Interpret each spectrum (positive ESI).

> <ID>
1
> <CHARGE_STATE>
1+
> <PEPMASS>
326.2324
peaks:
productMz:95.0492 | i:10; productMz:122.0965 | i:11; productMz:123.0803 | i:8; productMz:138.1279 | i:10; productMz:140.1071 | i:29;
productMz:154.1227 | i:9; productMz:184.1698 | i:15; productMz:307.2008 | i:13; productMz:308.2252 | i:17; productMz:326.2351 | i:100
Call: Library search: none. No formula scored well. Fragments with one fitting formula: 154.1227 C9H16NO+, 140.1071 C8H14NO+, 138.1279 C9H16N+, 122.0965 C8H12N+, 95.0492 C6H7O+. RT = 130 s

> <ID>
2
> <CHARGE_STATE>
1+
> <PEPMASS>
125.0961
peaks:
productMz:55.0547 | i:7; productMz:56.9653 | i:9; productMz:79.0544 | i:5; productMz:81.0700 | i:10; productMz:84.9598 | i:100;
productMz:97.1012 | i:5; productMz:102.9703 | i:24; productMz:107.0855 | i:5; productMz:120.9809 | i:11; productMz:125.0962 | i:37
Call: Best ion formula, uncertain: C8H13O+. Possibly formed in the source. Some main peaks are unassigned, so the spectrum may be mixed. RT = 115 s

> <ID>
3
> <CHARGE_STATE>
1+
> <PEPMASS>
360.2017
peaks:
productMz:60.0448 | i:38 | ion:C2H6NO+; productMz:86.0965 | i:8 | ion:C5H12N+; productMz:87.0441 | i:13 | ion:C4H7O2+; productMz:112.0757 | i:10 | ion:C6H10NO+; productMz:114.0550 | i:85 | ion:C5H8NO2+;
productMz:142.0499 | i:64 | ion:C6H8NO3+; productMz:160.0605 | i:100 | ion:C6H10NO4+; productMz:315.0757 | i:6; productMz:342.2287 | i:6; productMz:360.2018 | i:20 | ion:C17H30NO7+ precursor
Call: Best ion formula, uncertain: C17H30NO7+. A better scan would help confirm this. Confidence 0.72. RT = 136 s

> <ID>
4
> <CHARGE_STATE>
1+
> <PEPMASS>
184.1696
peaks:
productMz:81.0701 | i:47 | ion:C6H9+; productMz:93.0699 | i:66 | ion:C7H9+ loss of C4H13NO; productMz:97.0650 | i:43 | ion:C6H9O+ loss of C5H13N; productMz:97.1013 | i:50 | ion:C7H13+ loss of C4H9NO; productMz:107.0856 | i:66 | ion:C8H11+ loss of C3H11NO;
productMz:121.1013 | i:70; productMz:125.0963 | i:68 | ion:C8H13O+ loss of C3H9N; productMz:139.0755 | i:100; productMz:167.0705 | i:53; productMz:184.1697 | i:72 | ion:C11H22NO+ precursor
Call: Best ion formula, uncertain: C11H22NO+. Confidence 0.80. RT = 122 s

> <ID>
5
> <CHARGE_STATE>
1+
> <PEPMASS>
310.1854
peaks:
productMz:67.0546 | i:12 | ion:C5H7+; productMz:95.0855 | i:5 | ion:C7H11+; productMz:109.1013 | i:37 | ion:C8H13+; productMz:119.0856 | i:5 | ion:C9H11+; productMz:137.0962 | i:4 | ion:C9H13O+;
productMz:155.1068 | i:39 | ion:C9H15O2+; productMz:173.1174 | i:100 | ion:C9H17O3+; productMz:229.1434 | i:13 | ion:C12H21O4+ loss of CH7NO3; productMz:275.1487 | i:61 | ion:C13H23O6+ loss of H2O + NH3
Call: A weak lead: MG 10:1;O3, C13H24O7, [M+NH4]+. Confidence 0.50. RT = 125 s

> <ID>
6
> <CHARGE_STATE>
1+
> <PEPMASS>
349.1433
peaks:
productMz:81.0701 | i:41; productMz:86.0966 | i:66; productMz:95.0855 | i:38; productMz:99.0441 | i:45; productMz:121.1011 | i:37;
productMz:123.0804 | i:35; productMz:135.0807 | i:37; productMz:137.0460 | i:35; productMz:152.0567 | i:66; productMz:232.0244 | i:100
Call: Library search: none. No formula scored well. Fragments with one fitting formula: 135.0807 C9H11O+, 123.0804 C8H11O+, 99.0441 C5H7O2+, 95.0855 C7H11+, 86.0966 C5H12N+, 81.0701 C6H9+. Often a marker: 86.0966 (leucine or isoleucine immonium); isomers are possible. RT = 132 s

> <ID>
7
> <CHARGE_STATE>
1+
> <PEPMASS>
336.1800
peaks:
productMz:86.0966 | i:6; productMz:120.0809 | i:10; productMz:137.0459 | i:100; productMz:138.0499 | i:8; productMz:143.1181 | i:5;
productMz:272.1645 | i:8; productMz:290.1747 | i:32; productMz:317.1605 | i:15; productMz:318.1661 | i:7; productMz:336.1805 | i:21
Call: C18H26NO5+; most likely C18H25NO5 as [M+H]+. No structure assigned. RT = 130 s

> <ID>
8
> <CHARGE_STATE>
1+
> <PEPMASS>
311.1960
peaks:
productMz:87.0441 | i:10 | ion:C4H7O2+; productMz:95.0855 | i:1 | ion:C7H11+; productMz:137.0458 | i:1; productMz:139.1230 | i:17 | ion:C8H15N2+; productMz:207.1497 | i:2 | ion:C12H19N2O+;
productMz:225.1599 | i:19 | ion:C12H21N2O2+ loss of C4H6O2; productMz:226.1633 | i:1; productMz:279.1705 | i:1 | ion:C15H23N2O3+ loss of CH4O; productMz:293.1858 | i:3 | ion:C16H25N2O3+ loss of H2O; productMz:311.1961 | i:100 | ion:C16H27N2O4+ precursor
Call: Best ion formula, uncertain: C16H27N2O4+. A better scan would help confirm this. Confidence 0.69. RT = 134 s

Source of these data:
Source given for the study: environmental samples
Mass spectrometer: Q Exactive
Preparation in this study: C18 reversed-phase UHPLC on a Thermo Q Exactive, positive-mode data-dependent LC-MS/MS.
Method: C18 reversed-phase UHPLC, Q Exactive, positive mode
Data set: EMP 500 Metabolomics
